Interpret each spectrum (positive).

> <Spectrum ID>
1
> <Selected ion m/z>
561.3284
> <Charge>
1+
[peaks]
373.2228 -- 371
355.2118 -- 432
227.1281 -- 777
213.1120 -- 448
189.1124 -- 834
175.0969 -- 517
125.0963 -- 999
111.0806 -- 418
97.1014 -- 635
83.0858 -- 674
Tentative composition C28H49O11+. Retention 4.5 min.
Peak formulas, by exact mass: 373.2228 C19H33O7+ (loss of C9H16O4); 355.2118 C19H31O6+; 227.1281 C12H19O4+; 213.1120 C11H17O4+; 189.1124 C9H17O4+; 175.0969 C8H15O4+; 125.0963 C8H13O+; 111.0806 C7H11O+; 97.1014 C7H13+; 83.0858 C6H11+

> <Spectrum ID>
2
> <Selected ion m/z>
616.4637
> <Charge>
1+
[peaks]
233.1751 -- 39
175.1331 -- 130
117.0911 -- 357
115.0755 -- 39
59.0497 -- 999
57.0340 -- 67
Likely PPG (10), CC(O)COC(C)COC(C)COC(C)COC(C)COC(C)COC(C)COC(C)COC(C)COC(C)CO (C30H62O11, [M+NH4]+). Likely class: Organooxygen compounds. Retention 4.5 min.
Peak formulas, by exact mass: 175.1331 C9H19O3+; 117.0911 C6H13O2+; 59.0497 C3H7O+; 57.0340 C3H5O+
Chance of each structure for C30H62O11 [M+NH4]+: 0.81 PPG (10), CC(O)COC(C)COC(C)COC(C)COC(C)COC(C)COC(C)COC(C)COC(C)COC(C)CO; 0.06 CC(O)COC(C)COC(C)COC(C)COC(C)COCC(C)OCC(C)OCC(C)OCC(C)OCC(C)O; 0.13 not listed

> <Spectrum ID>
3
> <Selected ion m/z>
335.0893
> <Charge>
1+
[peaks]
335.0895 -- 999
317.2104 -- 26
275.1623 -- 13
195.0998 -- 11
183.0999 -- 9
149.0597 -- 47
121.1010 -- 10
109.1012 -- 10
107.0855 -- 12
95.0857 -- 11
Tentative composition C18H16NaO5+. Retention 4.5 min.
Peak formulas, by exact mass: 335.0895 C18H16NaO5+ precursor; 149.0597 C9H9O2+ (loss of C9H7NaO3); 107.0855 C8H11+; 95.0857 C7H11+
Chance of each structure for C18H16O5 [M+Na]+: 0.05 6-formyl-8-methyl-7-O-methylpinocembrin, COc1c(C)c2c(c(O)c1C=O)C(=O)CC(c1ccccc1)O2; 0.03 Desmosflavanone II, COc1c(C)c(O)c(C=O)c2c1C(=O)CC(c1ccccc1)O2; 0.03 COc1ccc(OC)c(C(=O)C=Cc2ccc(C(=O)O)cc2)c1; 0.89 not listed

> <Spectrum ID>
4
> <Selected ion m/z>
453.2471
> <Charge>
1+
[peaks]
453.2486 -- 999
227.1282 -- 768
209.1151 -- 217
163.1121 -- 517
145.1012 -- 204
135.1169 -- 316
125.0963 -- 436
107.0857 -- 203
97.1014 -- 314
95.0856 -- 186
The ion at 227.1282 would be the monomer if this is a proton-bound dimer. Small ions: 163.1121 C11H15O+, 145.1012 C11H13+, 135.1169 C10H15+, 125.0963 C8H13O+, 107.0857 C8H11+, 97.1014 C7H13+, 95.0856 C7H11+. Candidate ion formulas, none certain: C24H37O8+ (91% of fragment height); C22H38NaO8+ (100% of fragment height). Retention 4.3 min.

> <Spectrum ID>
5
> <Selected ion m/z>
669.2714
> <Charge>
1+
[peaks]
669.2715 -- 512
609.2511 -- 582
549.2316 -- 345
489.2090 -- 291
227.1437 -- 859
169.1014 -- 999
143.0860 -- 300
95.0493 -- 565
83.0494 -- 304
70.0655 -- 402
Losses from the precursor: C2H4O2 to 609.2511, C6H12O6 to 489.2090. Small ions: 169.1014 C13H13+, 143.0860 C11H11+, 95.0493 C6H7O+, 83.0494 C5H7O+, 70.0655 C4H8N+. Candidate ion formulas, none certain: C40H37N4O6+ (100% of fragment height). Retention 4.2 min.

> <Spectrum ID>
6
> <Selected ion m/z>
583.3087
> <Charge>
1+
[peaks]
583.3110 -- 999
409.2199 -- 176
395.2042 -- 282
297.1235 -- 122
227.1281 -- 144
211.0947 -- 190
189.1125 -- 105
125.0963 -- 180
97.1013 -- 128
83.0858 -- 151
Tentative composition C28H48NaO11+. Retention 4.5 min.
Peak formulas, by exact mass: 583.3110 C28H48NaO11+ precursor; 409.2199 C20H34NaO7+ (loss of C8H14O4); 395.2042 C19H32NaO7+ (loss of C9H16O4); 227.1281 C12H19O4+; 211.0947 C9H16NaO4+; 189.1125 C9H17O4+; 125.0963 C8H13O+; 97.1013 C7H13+; 83.0858 C6H11+

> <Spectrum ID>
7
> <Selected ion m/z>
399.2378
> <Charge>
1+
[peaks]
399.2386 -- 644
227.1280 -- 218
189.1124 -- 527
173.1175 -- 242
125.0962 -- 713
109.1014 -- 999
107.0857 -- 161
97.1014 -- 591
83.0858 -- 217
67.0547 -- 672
Ion C21H35O7+, likely [M+H]+ of C21H34O7; structure open. Retention 4.2 min.
Peak formulas, by exact mass: 399.2386 C21H35O7+ precursor; 227.1280 C12H19O4+ (loss of C9H16O3); 189.1124 C9H17O4+; 173.1175 C9H17O3+; 125.0962 C8H13O+; 109.1014 C8H13+; 107.0857 C8H11+; 97.1014 C7H13+; 83.0858 C6H11+; 67.0547 C5H7+

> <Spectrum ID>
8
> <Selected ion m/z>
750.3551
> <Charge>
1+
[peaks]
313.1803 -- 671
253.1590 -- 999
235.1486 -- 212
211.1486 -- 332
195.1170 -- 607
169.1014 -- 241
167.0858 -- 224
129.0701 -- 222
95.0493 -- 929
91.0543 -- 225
Ion C34H56NO17+, likely [M+NH4]+ of C34H52O17; structure open. Retention 4.4 min.
Peak formulas, by exact mass: 313.1803 C20H25O3+; 253.1590 C18H21O+; 235.1486 C18H19+; 211.1486 C16H19+; 195.1170 C15H15+; 169.1014 C13H13+; 167.0858 C13H11+; 129.0701 C10H9+; 95.0493 C6H7O+; 91.0543 C7H7+

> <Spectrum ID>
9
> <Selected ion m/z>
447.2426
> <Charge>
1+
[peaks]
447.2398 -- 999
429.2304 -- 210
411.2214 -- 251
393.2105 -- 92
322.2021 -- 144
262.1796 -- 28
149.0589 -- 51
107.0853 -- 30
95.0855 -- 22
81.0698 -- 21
Losses from the precursor: 2 H2O to 411.2214, 3 H2O to 393.2105. Small ions: 107.0853 C8H11+, 95.0855 C7H11+, 81.0698 C6H9+. Retention 4.3 min.

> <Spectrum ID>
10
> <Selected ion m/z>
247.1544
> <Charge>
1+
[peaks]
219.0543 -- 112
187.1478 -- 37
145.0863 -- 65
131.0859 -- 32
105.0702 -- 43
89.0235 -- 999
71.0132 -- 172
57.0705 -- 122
[M+H]+ of C12H22O5; best candidate, uncertain: dibutyl (s)-malate, CCCCOC(=O)CC(O)C(=O)OCCCC. Retention 4.4 min.
Peak formulas, by exact mass: 145.0863 C7H13O3+ (loss of C5H10O2); 105.0702 C8H9+ (loss of C4H14O5); 89.0235 C3H5O3+ (loss of C9H18O2); 71.0132 C3H3O2+ (loss of C9H20O3); 57.0705 C4H9+ (loss of C8H14O5)
Chance of each structure for C12H22O5 [M+H]+: 0.55 dibutyl (s)-malate, CCCCOC(=O)CC(O)C(=O)OCCCC; 0.45 not listed

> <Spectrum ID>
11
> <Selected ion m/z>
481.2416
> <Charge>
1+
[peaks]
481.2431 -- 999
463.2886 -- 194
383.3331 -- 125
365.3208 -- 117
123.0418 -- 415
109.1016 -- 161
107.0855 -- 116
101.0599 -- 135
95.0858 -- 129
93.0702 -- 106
Small ions: 109.1016 C8H13+, 107.0855 C8H11+, 101.0599 C5H9O2+, 95.0858 C7H11+, 93.0702 C7H9+. Retention 4.3 min.

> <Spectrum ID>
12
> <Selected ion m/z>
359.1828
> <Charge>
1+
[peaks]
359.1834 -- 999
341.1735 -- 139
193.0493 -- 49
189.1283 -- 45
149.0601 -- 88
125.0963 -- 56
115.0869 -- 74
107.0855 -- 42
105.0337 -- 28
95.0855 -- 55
Ion C19H28NaO5+, likely [M+Na]+ of C19H28O5; structure open. Retention 4.2 min.
Peak formulas, by exact mass: 359.1834 C19H28NaO5+ precursor; 341.1735 C19H26NaO4+ (loss of H2O); 193.0493 C10H9O4+ (loss of C9H19NaO); 189.1283 C13H17O+ (loss of C6H11NaO4); 149.0601 C9H9O2+; 125.0963 C8H13O+; 107.0855 C8H11+; 105.0337 C7H5O+; 95.0855 C7H11+

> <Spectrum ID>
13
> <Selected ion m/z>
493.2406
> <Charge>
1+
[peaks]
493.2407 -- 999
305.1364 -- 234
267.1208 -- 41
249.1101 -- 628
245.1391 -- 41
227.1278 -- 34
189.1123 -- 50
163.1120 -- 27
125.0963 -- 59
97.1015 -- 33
Ion C24H38NaO9+, likely [M+Na]+ of C24H38O9; structure open. Retention 4.3 min.
Peak formulas, by exact mass: 493.2407 C24H38NaO9+ precursor; 305.1364 C15H22NaO5+ (loss of C9H16O4); 267.1208 C12H20NaO5+; 249.1101 C12H18NaO4+; 245.1391 C12H21O5+; 227.1278 C12H19O4+; 189.1123 C9H17O4+; 163.1120 C11H15O+; 125.0963 C8H13O+; 97.1015 C7H13+

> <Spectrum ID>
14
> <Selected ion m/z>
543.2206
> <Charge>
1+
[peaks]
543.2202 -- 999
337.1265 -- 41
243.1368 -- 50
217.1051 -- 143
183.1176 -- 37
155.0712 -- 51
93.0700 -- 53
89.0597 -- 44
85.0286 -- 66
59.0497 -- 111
Tentative composition C27H36NaO10+. Retention 4.4 min.
Peak formulas, by exact mass: 543.2202 C27H36NaO10+ precursor; 337.1265 C15H22NaO7+; 243.1368 C14H20NaO2+; 217.1051 C8H18NaO5+; 183.1176 C14H15+; 155.0712 C8H11O3+; 93.0700 C7H9+; 89.0597 C4H9O2+; 85.0286 C4H5O2+; 59.0497 C3H7O+

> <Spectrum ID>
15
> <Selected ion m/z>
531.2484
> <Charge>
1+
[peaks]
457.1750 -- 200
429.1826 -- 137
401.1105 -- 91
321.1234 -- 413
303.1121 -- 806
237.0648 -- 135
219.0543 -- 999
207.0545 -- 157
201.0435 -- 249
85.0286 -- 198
Small ions: 85.0286 C4H5O2+. Candidate ion formulas, none certain: C23H39N4O8S+ (90% of fragment height). Retention 4.4 min.

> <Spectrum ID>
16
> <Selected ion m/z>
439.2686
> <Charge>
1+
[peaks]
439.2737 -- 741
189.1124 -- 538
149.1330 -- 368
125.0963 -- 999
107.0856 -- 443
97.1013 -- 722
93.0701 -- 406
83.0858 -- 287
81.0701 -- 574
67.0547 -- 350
Candidate ion formulas, none certain: C24H39O7+ (96% of fragment height). Assuming C24H39O7+: peaks explained: 189.1124 C9H17O4+, 149.1330 C11H17+, 125.0963 C8H13O+, 107.0856 C8H11+, 97.1013 C7H13+, 93.0701 C7H9+, 83.0858 C6H11+, 81.0701 C6H9+, 67.0547 C5H7+. Retention 4.4 min.

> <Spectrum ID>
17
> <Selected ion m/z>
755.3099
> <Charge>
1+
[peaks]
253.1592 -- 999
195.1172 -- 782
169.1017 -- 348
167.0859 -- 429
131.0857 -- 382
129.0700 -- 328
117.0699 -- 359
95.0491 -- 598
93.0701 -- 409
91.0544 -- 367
Tentative composition C34H52NaO17+. Another ion of the same compound would help confirm this. Retention 4.4 min.
Peak formulas, by exact mass: 253.1592 C18H21O+; 195.1172 C15H15+; 169.1017 C13H13+; 167.0859 C13H11+; 131.0857 C10H11+; 129.0700 C10H9+; 117.0699 C9H9+; 95.0491 C6H7O+; 93.0701 C7H9+; 91.0544 C7H7+

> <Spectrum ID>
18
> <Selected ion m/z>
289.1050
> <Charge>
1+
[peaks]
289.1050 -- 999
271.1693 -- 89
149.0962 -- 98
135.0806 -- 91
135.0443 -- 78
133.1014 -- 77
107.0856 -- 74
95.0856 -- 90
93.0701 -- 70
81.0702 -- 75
Ion C14H18NaO5+, likely [M+Na]+ of C14H18O5; structure open. Retention 4.5 min.
Peak formulas, by exact mass: 289.1050 C14H18NaO5+ precursor; 149.0962 C10H13O+ (loss of C4H5NaO4); 135.0806 C9H11O+ (loss of C5H7NaO4); 135.0443 C8H7O2+ (loss of C6H11NaO3); 133.1014 C10H13+ (loss of C4H5NaO5); 107.0856 C8H11+ (loss of C6H7NaO5); 95.0856 C7H11+ (loss of C7H7NaO5); 93.0701 C7H9+ (loss of C7H9NaO5); 81.0702 C6H9+

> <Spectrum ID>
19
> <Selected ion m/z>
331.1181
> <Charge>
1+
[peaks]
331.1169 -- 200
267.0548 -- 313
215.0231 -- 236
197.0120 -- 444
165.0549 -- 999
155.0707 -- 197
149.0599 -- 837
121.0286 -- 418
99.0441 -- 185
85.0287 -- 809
Tentative composition C18H19O6+. A better scan would help confirm this. Retention 4.2 min.
Peak formulas, by exact mass: 331.1169 C18H19O6+ precursor; 165.0549 C9H9O3+ (loss of C9H10O3); 155.0707 C8H11O3+ (loss of C10H8O3); 149.0599 C9H9O2+ (loss of C9H10O4); 121.0286 C7H5O2+; 99.0441 C5H7O2+; 85.0287 C4H5O2+

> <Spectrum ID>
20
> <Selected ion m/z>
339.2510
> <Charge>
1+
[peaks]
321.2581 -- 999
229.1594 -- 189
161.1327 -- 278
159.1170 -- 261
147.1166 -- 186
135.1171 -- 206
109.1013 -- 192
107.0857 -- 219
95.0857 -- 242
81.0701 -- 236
Tentative composition C18H36NaO4+. The call may need more than this one scan. Retention 4.3 min.
Peak formulas, by exact mass: 161.1327 C12H17+ (loss of C6H19NaO4); 159.1170 C12H15+ (loss of C6H21NaO4); 147.1166 C11H15+ (loss of C7H21NaO4); 135.1171 C10H15+; 109.1013 C8H13+; 107.0857 C8H11+; 95.0857 C7H11+; 81.0701 C6H9+
Chance of each structure for C18H36O4 [M+Na]+: 0.13 9,10-Dihydroxystearic acid, CCCCCCCCC(O)C(O)CCCCCCCC(=O)O; 0.87 not listed

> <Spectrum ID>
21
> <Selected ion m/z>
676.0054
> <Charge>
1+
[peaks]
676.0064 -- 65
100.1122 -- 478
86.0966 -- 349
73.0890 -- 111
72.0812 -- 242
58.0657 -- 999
Small ions: 100.1122 C6H14N+, 86.0966 C5H12N+, 72.0812 C4H10N+, 58.0657 C3H8N+. Retention 4.2 min.

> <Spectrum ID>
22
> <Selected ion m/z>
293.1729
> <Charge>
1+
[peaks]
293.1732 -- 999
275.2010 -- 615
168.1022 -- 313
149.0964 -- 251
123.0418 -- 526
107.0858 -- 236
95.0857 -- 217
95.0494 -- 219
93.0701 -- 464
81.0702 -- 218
Tentative composition C15H26NaO4+. The call may need more than this one scan. Retention 4.3 min.
Peak formulas, by exact mass: 293.1732 C15H26NaO4+ precursor; 149.0964 C10H13O+ (loss of C5H13NaO3); 123.0418 C5H8NaO2+ (loss of C10H18O2); 107.0858 C8H11+ (loss of C7H15NaO4); 95.0857 C7H11+ (loss of C8H15NaO4); 95.0494 C6H7O+ (loss of C9H19NaO3); 93.0701 C7H9+; 81.0702 C6H9+

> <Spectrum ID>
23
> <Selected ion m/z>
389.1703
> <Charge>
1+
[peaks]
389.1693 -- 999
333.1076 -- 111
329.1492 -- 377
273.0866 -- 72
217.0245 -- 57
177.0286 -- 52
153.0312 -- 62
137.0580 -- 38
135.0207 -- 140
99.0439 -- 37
Ion C16H31NaO7P+, likely [M+Na]+ of C16H31O7P; structure open. Retention 4.5 min.
Peak formulas, by exact mass: 389.1693 C16H31NaO7P+ precursor; 333.1076 C12H23NaO7P+ (loss of C4H8); 329.1492 C14H27NaO5P+ (loss of C2H4O2); 273.0866 C10H19NaO5P+ (loss of C6H12O2); 217.0245 C6H11NaO5P+ (loss of C10H20O2); 177.0286 C4H11NaO4P+; 137.0580 C6H10NaO2+; 99.0439 C5H7O2+

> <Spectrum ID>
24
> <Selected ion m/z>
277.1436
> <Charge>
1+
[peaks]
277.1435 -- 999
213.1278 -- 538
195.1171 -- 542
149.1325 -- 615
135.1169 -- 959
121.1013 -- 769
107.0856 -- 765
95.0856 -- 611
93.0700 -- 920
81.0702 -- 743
Tentative composition C16H21O4+. Retention 4.2 min.
Peak formulas, by exact mass: 277.1435 C16H21O4+ precursor; 213.1278 C15H17O+ (loss of CH2O2 + H2O); 195.1171 C15H15+ (loss of CH6O4); 149.1325 C11H17+ (loss of C5H4O4); 135.1169 C10H15+ (loss of C6H6O4); 121.1013 C9H13+ (loss of C7H8O4); 107.0856 C8H11+ (loss of C8H10O4); 95.0856 C7H11+ (loss of C9H10O4); 93.0700 C7H9+ (loss of C9H12O4); 81.0702 C6H9+ (loss of C10H12O4)

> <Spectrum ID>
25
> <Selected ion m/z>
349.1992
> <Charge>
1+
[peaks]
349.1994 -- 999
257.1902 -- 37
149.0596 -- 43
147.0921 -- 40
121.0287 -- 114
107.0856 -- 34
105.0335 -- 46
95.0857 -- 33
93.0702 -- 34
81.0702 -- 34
Tentative composition C18H30NaO5+. Retention 4.2 min.
Peak formulas, by exact mass: 349.1994 C18H30NaO5+ precursor; 257.1902 C18H25O+ (loss of H5NaO4); 149.0596 C9H9O2+; 121.0287 C7H5O2+; 107.0856 C8H11+; 105.0335 C7H5O+; 95.0857 C7H11+; 93.0702 C7H9+; 81.0702 C6H9+

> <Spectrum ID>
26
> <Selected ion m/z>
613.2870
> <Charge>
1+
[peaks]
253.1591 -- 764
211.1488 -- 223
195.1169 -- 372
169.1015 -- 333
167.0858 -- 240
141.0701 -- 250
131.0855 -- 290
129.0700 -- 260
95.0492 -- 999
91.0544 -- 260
Candidate ion formulas, none certain: C30H45O13+ (97% of fragment height). The first would be C30H44O13 as [M+H]+. Assuming C30H45O13+: fragments: 253.1591 C18H21O+, 211.1488 C16H19+, 195.1169 C15H15+, 169.1015 C13H13+, 167.0858 C13H11+, 141.0701 C11H9+, 131.0855 C10H11+, 129.0700 C10H9+, 95.0492 C6H7O+, 91.0544 C7H7+. Retention 4.4 min.

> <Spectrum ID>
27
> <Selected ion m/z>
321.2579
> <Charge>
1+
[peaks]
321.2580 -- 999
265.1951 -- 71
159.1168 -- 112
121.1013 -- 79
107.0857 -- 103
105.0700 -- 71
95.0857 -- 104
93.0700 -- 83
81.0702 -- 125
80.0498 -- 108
Tentative composition C24H33+. May be an in-source fragment. Retention 4.4 min.
Peak formulas, by exact mass: 321.2580 C24H33+ precursor; 265.1951 C20H25+ (loss of C4H8); 159.1168 C12H15+ (loss of C12H18); 121.1013 C9H13+; 107.0857 C8H11+; 105.0700 C8H9+; 95.0857 C7H11+; 93.0700 C7H9+; 81.0702 C6H9+

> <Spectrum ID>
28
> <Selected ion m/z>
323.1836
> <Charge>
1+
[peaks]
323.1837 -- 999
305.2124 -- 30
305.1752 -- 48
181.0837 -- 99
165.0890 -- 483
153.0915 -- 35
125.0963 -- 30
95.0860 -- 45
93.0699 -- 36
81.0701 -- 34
Small ions: 153.0915 C9H13O2+, 125.0963 C8H13O+, 95.0860 C7H11+, 93.0699 C7H9+, 81.0701 C6H9+. Candidate ion formulas, none certain: C16H28NaO5+ (90% of fragment height). Retention 4.3 min.

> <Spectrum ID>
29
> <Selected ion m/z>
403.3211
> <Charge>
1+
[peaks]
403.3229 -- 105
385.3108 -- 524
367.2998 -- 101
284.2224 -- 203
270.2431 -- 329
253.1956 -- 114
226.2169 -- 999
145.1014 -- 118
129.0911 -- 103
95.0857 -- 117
Composition C26H43O3+; not identified further. Some main peaks are unassigned, so the spectrum may be mixed. Retention 4.2 min.

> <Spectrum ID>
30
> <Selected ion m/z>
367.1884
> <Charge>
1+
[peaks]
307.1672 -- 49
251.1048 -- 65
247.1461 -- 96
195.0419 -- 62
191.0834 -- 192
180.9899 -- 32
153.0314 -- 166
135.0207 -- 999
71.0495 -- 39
Tentative composition C18H32KO5+. Another ion of the same compound would help confirm this. Retention 4.5 min.
Peak formulas, by exact mass: 307.1672 C16H28KO3+ (loss of C2H4O2); 251.1048 C12H20KO3+ (loss of C6H12O2); 247.1461 C14H24KO+ (loss of C4H8O4); 195.0419 C8H12KO3+ (loss of C10H20O2); 191.0834 C10H16KO+ (loss of C8H16O4); 153.0314 C6H10KO2+; 135.0207 C6H8KO+

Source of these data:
Source: Homo sapiens
Instrument: Q Exactive
Preparation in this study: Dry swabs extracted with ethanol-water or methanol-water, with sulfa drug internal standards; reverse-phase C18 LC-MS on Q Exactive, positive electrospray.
This injection: method: C18 reverse phase, positive ESI, Q Exactive; treatment: bacteriophage therapy with antibiotics; time: day 2; clinical group: Staphylococcus aureus device infection; extract: ethanol-water (9:1); material: feces swab
Project: Bacteriophage
Keywords: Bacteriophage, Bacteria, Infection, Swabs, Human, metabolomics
